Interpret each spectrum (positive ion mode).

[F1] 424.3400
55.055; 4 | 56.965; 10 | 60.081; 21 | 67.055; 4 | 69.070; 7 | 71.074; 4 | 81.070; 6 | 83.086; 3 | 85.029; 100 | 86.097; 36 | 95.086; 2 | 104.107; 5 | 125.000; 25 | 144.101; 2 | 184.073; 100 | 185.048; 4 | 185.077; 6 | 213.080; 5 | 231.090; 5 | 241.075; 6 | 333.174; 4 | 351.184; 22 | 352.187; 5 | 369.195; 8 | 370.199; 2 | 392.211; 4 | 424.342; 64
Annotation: By mass alone: 104.107 C5H14NO+, 86.097 C5H12N+, 85.029 C4H5O2+, 81.070 C6H9+, 69.070 C5H9+, 60.081 C3H10N+. RT 6.5 min.

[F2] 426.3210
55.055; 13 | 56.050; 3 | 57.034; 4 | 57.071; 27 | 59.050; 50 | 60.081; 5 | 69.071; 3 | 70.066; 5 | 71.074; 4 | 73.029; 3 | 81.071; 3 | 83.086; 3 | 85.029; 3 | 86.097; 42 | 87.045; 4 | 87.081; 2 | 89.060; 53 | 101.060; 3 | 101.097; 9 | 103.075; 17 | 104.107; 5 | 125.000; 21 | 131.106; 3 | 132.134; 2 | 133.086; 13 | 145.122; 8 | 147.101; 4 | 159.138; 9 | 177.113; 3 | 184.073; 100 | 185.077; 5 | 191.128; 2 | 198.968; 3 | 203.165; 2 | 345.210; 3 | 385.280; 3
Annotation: By mass alone: 89.060 C4H9O2+, 86.097 C5H12N+, 60.081 C3H10N+, 59.050 C3H7O+, 57.071 C4H9+, 55.055 C4H7+. RT 6.5 min.

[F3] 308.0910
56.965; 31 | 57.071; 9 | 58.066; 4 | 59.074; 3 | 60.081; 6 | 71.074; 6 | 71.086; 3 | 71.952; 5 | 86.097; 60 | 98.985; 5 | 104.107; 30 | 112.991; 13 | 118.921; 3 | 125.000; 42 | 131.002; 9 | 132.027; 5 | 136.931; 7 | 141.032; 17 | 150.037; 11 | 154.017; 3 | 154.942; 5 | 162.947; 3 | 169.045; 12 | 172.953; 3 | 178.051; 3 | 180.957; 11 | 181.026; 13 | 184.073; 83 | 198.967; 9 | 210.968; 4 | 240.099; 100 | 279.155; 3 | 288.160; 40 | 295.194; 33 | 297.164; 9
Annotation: By mass alone: 104.107 C5H14NO+, 86.097 C5H12N+, 60.081 C3H10N+, 57.071 C4H9+. Tentative formulas, best first: C10H18N3O6S+ 0.12. RT 6.5 min.

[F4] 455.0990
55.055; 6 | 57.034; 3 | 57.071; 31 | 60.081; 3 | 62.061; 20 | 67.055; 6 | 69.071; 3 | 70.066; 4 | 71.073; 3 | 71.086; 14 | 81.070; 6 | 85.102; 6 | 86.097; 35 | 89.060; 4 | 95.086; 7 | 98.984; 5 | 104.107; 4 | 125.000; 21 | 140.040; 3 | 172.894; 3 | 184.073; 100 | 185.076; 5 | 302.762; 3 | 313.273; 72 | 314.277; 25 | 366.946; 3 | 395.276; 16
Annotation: By mass alone: 95.086 C7H11+, 86.097 C5H12N+, 85.102 C6H13+, 81.070 C6H9+, 71.086 C5H11+, 67.055 C5H7+, 62.061 C2H8NO+, 57.071 C4H9+, 55.055 C4H7+. RT 6.5 min.

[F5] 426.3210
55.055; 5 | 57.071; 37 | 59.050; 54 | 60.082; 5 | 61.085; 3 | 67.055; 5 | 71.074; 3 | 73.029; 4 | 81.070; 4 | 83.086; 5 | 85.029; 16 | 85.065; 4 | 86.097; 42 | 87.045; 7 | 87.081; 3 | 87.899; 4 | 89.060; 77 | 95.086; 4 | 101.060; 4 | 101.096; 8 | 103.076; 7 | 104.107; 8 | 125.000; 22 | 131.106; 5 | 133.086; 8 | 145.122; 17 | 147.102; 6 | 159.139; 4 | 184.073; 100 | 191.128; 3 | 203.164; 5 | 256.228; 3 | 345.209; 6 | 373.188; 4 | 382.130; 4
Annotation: By mass alone: 104.107 C5H14NO+, 89.060 C4H9O2+, 87.045 C4H7O2+, 86.097 C5H12N+, 85.029 C4H5O2+, 67.055 C5H7+, 60.082 C3H10N+, 59.050 C3H7O+, 57.071 C4H9+, 55.055 C4H7+. RT 6.5 min.

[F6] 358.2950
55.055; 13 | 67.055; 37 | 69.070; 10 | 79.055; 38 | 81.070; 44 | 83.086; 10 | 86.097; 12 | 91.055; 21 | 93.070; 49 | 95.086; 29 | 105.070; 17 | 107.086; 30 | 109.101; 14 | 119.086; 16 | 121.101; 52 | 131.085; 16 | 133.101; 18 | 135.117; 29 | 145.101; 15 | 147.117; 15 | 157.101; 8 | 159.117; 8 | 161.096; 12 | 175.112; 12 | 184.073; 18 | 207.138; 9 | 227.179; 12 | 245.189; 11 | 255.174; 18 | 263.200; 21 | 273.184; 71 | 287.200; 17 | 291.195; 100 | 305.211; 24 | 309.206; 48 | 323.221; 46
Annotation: Best ion formula, uncertain: C20H40NO4+. This scan alone may not settle the call. RT 6.5 min.
Annotated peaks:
- m/z 55.055 C4H7+
- m/z 67.055 C5H7+
- m/z 69.070 C5H9+
- m/z 79.055 C6H7+
- m/z 81.070 C6H9+
- m/z 83.086 C6H11+
- m/z 86.097 C5H12N+
- m/z 91.055 C7H7+
- m/z 93.070 C7H9+
- m/z 95.086 C7H11+
- m/z 105.070 C8H9+
- m/z 107.086 C8H11+
- m/z 109.101 C8H13+
- m/z 119.086 C9H11+
- m/z 121.101 C9H13+
- m/z 131.085 C10H11+
- m/z 133.101 C10H13+
- m/z 135.117 C10H15+
- m/z 145.101 C11H13+
- m/z 147.117 C11H15+
- m/z 157.101 C12H13+
- m/z 159.117 C12H15+ (loss of C8H25NO4)
- m/z 161.096 C11H13O+ (loss of C9H27NO3)
- m/z 175.112 C12H15O+ (loss of C8H25NO3)
- m/z 227.179 C17H23+ (loss of C3H17NO4)
- m/z 245.189 C17H25O+ (loss of C3H15NO3)
- m/z 263.200 C17H27O2+ (loss of C3H13NO2)

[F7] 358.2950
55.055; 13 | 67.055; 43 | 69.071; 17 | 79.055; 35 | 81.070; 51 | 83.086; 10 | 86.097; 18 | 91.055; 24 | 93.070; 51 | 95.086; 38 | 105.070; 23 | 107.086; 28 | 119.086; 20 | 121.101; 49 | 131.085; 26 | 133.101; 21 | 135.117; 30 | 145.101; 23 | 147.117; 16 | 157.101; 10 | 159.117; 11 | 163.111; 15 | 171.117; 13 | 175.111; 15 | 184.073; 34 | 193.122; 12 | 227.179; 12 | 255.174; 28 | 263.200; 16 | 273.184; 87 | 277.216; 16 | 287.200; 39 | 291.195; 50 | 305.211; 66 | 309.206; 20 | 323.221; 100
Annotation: By mass alone: 107.086 C8H11+, 105.070 C8H9+, 95.086 C7H11+, 93.070 C7H9+, 91.055 C7H7+, 86.097 C5H12N+, 83.086 C6H11+, 81.070 C6H9+, 79.055 C6H7+, 69.071 C5H9+, 67.055 C5H7+, 55.055 C4H7+. RT 6.5 min.

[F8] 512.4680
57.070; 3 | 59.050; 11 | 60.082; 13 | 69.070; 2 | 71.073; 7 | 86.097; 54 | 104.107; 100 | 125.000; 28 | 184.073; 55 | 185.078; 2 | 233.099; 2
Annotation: By mass alone: 104.107 C5H14NO+, 86.097 C5H12N+, 60.082 C3H10N+, 59.050 C3H7O+. RT 6.5 min.

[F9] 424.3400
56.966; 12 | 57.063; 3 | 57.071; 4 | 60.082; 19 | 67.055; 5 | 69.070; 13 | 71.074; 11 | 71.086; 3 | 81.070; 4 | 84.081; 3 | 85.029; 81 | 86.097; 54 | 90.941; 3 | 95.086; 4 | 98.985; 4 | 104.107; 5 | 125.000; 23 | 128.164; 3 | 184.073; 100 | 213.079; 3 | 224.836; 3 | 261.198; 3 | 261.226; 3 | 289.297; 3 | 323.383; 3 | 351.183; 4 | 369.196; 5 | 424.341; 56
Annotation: By mass alone: 104.107 C5H14NO+, 86.097 C5H12N+, 85.029 C4H5O2+, 69.070 C5H9+, 67.055 C5H7+, 60.082 C3H10N+. RT 6.5 min.

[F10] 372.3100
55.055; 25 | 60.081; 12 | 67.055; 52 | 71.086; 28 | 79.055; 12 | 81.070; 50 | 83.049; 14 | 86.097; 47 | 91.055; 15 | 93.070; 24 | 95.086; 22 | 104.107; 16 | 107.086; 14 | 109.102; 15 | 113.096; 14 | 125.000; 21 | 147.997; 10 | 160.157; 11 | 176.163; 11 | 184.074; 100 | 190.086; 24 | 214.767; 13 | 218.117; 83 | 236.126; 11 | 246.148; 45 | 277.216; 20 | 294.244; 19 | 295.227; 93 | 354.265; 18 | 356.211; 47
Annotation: By mass alone: 160.157 C6H18N5+, 109.102 C8H13+, 107.086 C8H11+, 104.107 C5H14NO+, 95.086 C7H11+, 93.070 C7H9+, 91.055 C7H7+, 86.097 C5H12N+, 81.070 C6H9+, 79.055 C6H7+, 71.086 C5H11+, 67.055 C5H7+, 60.081 C3H10N+, 55.055 C4H7+. RT 6.5 min.

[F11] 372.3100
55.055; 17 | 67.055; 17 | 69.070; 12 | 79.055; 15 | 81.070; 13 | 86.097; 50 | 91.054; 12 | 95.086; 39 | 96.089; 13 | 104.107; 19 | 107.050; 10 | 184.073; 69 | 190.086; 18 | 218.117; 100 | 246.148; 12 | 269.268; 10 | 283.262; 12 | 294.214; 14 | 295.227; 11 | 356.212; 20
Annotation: By mass alone: 104.107 C5H14NO+, 95.086 C7H11+, 91.054 C7H7+, 86.097 C5H12N+, 81.070 C6H9+, 79.055 C6H7+, 69.070 C5H9+, 67.055 C5H7+, 55.055 C4H7+. RT 6.5 min.

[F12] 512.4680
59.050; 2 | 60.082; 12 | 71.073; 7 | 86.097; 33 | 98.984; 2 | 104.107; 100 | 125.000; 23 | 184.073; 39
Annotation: By mass alone: 104.107 C5H14NO+, 86.097 C5H12N+, 60.082 C3H10N+. RT 6.5 min.

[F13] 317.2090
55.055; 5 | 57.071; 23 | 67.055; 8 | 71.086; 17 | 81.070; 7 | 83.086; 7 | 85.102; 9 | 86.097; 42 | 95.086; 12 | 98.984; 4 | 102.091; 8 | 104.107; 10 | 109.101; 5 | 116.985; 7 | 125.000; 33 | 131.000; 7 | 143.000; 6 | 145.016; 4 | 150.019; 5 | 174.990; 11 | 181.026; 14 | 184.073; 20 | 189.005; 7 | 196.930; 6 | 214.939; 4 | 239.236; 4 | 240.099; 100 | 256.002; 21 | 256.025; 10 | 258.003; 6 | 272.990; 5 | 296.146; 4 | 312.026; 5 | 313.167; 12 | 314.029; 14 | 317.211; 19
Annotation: By mass alone: 104.107 C5H14NO+, 95.086 C7H11+, 86.097 C5H12N+, 85.102 C6H13+, 83.086 C6H11+, 81.070 C6H9+, 71.086 C5H11+, 67.055 C5H7+, 57.071 C4H9+. RT 6.5 min.

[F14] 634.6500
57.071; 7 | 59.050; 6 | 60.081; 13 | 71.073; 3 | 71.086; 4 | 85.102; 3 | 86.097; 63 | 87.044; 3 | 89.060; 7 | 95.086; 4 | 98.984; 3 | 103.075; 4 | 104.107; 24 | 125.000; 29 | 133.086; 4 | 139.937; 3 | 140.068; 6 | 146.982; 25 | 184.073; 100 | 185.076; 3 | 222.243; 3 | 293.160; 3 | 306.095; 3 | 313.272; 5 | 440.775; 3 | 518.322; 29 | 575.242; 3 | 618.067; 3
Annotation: By mass alone: 104.107 C5H14NO+, 89.060 C4H9O2+, 86.097 C5H12N+, 60.081 C3H10N+, 59.050 C3H7O+, 57.071 C4H9+. RT 6.5 min.

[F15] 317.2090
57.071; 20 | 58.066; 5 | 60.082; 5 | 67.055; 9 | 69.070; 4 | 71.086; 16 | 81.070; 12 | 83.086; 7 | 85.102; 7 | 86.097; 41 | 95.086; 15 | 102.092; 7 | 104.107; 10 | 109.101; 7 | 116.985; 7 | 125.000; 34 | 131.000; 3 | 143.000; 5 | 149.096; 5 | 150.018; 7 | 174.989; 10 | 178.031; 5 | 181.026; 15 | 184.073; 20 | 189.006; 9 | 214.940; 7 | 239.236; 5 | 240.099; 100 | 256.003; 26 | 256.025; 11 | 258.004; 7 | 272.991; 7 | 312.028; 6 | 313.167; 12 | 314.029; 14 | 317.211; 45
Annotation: By mass alone: 109.101 C8H13+, 104.107 C5H14NO+, 95.086 C7H11+, 86.097 C5H12N+, 85.102 C6H13+, 83.086 C6H11+, 81.070 C6H9+, 71.086 C5H11+, 67.055 C5H7+, 60.082 C3H10N+, 57.071 C4H9+. RT 6.5 min.

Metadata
Instrument: Q Exactive
Preparation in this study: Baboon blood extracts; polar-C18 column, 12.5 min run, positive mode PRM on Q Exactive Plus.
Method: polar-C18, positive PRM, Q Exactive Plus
Run type: pooled QC
Dataset: Massive UTEP BB Pos PRM 04192019
